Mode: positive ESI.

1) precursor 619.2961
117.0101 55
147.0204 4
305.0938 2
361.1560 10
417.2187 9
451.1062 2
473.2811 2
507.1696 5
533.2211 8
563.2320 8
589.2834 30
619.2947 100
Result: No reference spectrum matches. No confident formula. Mass differences fit CH2O to 589.2834, C4H8 to 563.2320. It comes off at 30.6 min.

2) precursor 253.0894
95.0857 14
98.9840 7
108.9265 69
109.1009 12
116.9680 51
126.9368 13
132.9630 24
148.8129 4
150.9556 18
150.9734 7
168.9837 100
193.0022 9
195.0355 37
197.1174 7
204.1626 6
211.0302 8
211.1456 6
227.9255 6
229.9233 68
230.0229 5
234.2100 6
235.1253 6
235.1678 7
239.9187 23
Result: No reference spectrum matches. No confident formula. Low-mass fragments fit 109.1009 C8H13+, 95.0857 C7H11+. It comes off at 31.2 min.

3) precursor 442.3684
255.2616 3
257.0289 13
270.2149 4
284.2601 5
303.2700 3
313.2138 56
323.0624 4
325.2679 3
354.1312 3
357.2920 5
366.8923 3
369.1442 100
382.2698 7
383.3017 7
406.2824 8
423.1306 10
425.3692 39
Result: Best ion formula, uncertain: C29H48NO2+. This scan alone may not settle the call. Much of the strong signal is not assigned to this ion. It comes off at 31.3 min.

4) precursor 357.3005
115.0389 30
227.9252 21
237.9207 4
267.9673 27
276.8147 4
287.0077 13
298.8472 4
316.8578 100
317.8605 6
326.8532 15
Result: Best ion formula, uncertain: C21H41O4+. Much of the strong signal is not assigned to this ion. It comes off at 31.3 min.

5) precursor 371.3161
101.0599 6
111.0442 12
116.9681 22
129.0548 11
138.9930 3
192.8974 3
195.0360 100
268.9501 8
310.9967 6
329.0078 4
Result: Best ion formula, uncertain: C22H43O4+. This scan alone may not settle the call. It comes off at 31.5 min.

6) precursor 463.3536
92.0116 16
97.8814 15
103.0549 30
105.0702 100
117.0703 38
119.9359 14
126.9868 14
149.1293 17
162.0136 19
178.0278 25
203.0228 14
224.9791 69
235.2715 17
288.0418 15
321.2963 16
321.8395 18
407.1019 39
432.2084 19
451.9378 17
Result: Best ion formula, uncertain: C27H47N2O4+. It comes off at 31.5 min.

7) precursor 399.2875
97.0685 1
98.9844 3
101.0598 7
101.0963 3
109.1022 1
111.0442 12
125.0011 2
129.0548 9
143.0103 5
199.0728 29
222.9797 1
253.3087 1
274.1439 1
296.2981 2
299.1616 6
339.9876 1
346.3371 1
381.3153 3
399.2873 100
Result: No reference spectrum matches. Ranked ion formulas (unconfirmed): C24H40NaO3+ (65% of fragment height). Low-mass fragments fit 129.0548 C6H9O3+, 111.0442 C6H7O2+, 101.0963 C6H13O+, 101.0598 C5H9O2+. It comes off at 31.7 min.

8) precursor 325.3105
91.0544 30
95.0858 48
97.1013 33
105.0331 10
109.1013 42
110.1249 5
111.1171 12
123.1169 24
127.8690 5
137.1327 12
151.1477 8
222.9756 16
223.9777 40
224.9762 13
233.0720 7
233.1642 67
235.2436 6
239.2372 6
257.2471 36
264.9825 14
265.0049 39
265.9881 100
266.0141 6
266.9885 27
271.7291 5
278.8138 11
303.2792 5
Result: Best ion formula, uncertain: C21H41O2+. This spectrum alone may not be enough to confirm it. It comes off at 31.7 min.

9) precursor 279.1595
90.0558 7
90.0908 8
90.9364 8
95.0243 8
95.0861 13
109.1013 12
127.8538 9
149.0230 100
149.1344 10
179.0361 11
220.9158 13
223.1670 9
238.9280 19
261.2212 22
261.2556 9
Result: Best ion formula, uncertain: C16H23O4+. This scan alone may not settle the call. It comes off at 31.7 min.
Peak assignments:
- m/z 95.0861 C7H11+ (C9H12O4 lost)
- m/z 109.1013 C8H13+ (C8H10O4 lost)
- m/z 149.0230 C8H5O3+ (C8H18O lost)

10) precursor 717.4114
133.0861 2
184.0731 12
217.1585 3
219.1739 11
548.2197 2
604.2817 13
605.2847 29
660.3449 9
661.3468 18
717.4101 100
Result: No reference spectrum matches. No confident formula. Mass differences fit C4H8 to 661.3468. Low-mass fragments fit 133.0861 C6H13O3+. It comes off at 31.8 min.

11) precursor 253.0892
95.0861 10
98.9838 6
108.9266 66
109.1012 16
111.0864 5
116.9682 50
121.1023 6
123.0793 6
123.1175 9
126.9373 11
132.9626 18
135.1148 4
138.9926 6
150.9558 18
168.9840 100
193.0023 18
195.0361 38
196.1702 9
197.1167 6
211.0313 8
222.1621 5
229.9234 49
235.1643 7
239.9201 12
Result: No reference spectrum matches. No confident formula. Low-mass fragments fit 123.1175 C9H15+, 109.1012 C8H13+, 95.0861 C7H11+. It comes off at 32.3 min.

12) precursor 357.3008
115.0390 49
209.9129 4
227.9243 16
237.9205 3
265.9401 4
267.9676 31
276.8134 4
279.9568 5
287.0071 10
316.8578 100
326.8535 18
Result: Best ion formula, uncertain: C21H41O4+. Much of the strong signal is not assigned to this ion. It comes off at 32.4 min.

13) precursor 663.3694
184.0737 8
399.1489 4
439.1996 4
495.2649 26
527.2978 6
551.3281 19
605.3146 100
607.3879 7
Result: Best ion formula, uncertain: C32H51N6O9+. This spectrum alone may not be enough to confirm it. It comes off at 32.7 min.

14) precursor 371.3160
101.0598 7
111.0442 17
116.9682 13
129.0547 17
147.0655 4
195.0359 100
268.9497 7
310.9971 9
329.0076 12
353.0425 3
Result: Composition C22H43O4+; not identified further. Much of the strong signal is not assigned to this ion. It comes off at 32.7 min.

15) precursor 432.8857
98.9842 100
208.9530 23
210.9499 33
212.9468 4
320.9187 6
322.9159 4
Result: Reads as inorganic or metal-containing ion. It comes off at 32.7 min.

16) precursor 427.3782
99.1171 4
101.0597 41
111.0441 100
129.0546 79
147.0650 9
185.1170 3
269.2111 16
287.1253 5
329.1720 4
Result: C26H51O4+; most likely C26H50O4 as [M+H]+. No structure assigned. It comes off at 32.8 min.
Peak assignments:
- m/z 101.0597 C5H9O2+
- m/z 111.0441 C6H7O2+
- m/z 129.0546 C6H9O3+
- m/z 147.0650 C6H11O4+
- m/z 269.2111 C16H29O3+ (C10H22O lost)
Candidates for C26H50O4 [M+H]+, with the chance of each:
- bis(8-methylnonyl) hexanedioate, CC(C)CCCCCCCOC(=O)CCCCC(=O)OCCCCCCCC(C)C 21%
- didecyl hexanedioate, CCCCCCCCCCOC(=O)CCCCC(=O)OCCCCCCCCCC 8%
- bis(5-methyl-2-propan-2-ylhexyl) hexanedioate, CC(C)CCC(COC(=O)CCCCC(=O)OCC(CCC(C)C)C(C)C)C(C)C 3%
- other 68%

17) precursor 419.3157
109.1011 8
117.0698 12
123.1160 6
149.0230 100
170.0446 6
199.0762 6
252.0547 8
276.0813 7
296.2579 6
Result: C26H43O4+; most likely C26H42O4 as [M+H]+. No structure assigned. It comes off at 32.9 min.
Peak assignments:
- m/z 109.1011 C8H13+
- m/z 117.0698 C9H9+
- m/z 123.1160 C9H15+
- m/z 149.0230 C8H5O3+
- m/z 199.0762 C13H11O2+
Candidates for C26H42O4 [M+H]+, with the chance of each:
- Diisononyl phthalate, CC(C)CCCCCCOC(=O)c1ccccc1C(=O)OCCCCCCC(C)C 21%
- Octyl decyl phthalate, CCCCCCCCCCOC(=O)c1ccccc1C(=O)OCCCCCCCC 6%
- 2-O-(5-methylhexyl) 1-O-undecyl benzene-1,2-dicarboxylate, CCCCCCCCCCCOC(=O)c1ccccc1C(=O)OCCCCC(C)C 4%
- 1-O-dodecyl 2-O-(4-methylpentyl) benzene-1,2-dicarboxylate, CCCCCCCCCCCCOC(=O)c1ccccc1C(=O)OCCCC(C)C 4%
- Dinonyl phthalate, CCCCCCCCCOC(=O)c1ccccc1C(=O)OCCCCCCCCC 4%
- other 61%

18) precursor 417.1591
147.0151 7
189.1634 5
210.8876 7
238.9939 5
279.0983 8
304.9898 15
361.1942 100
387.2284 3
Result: Best ion formula, uncertain: C19H31O6P2+. This scan alone may not settle the call. Much of the strong signal is not assigned to this ion. It comes off at 33.6 min.

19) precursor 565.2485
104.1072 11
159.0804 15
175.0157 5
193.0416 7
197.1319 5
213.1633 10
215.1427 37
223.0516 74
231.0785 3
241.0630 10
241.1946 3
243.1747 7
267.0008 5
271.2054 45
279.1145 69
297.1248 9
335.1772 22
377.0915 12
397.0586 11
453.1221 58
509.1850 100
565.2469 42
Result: Best ion formula, uncertain: C29H43O7P2+. It comes off at 34.1 min.
Peak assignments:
- m/z 159.0804 C11H11O+
- m/z 175.0157 C6H8O4P+
- m/z 197.1319 C15H17+
- m/z 213.1633 C16H21+
- m/z 215.1427 C15H19O+
- m/z 223.0516 C11H12O3P+
- m/z 241.0630 C11H14O4P+
- m/z 243.1747 C17H23O+
- m/z 271.2054 C19H27O+
- m/z 279.1145 C15H20O3P+
- m/z 297.1248 C15H22O4P+
- m/z 335.1772 C19H28O3P+
- m/z 377.0915 C15H23O7P2+ (C14H20 lost)
- m/z 397.0586 C17H19O7P2+ (C12H24 lost)
- m/z 453.1221 C21H27O7P2+ (C8H16 lost)
- m/z 509.1850 C25H35O7P2+ (C4H8 lost)
- m/z 565.2469 C29H43O7P2+ (precursor)

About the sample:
Sample origin: Homo sapiens
Instrument: LTQ Orbitrap Velos
Run details: material: cultured lung cells, lipid extract; treatment: mock infection; time: 0 h; method: lipidomics LC-MS/MS, positive mode, C18 column, LTQ Orbitrap Velos; strain: Calu-3; extract: MPLEx chloroform/methanol, organic phase (lipids)
Data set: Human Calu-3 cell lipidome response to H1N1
Tags: omics, lipidomics, H7N9
Repository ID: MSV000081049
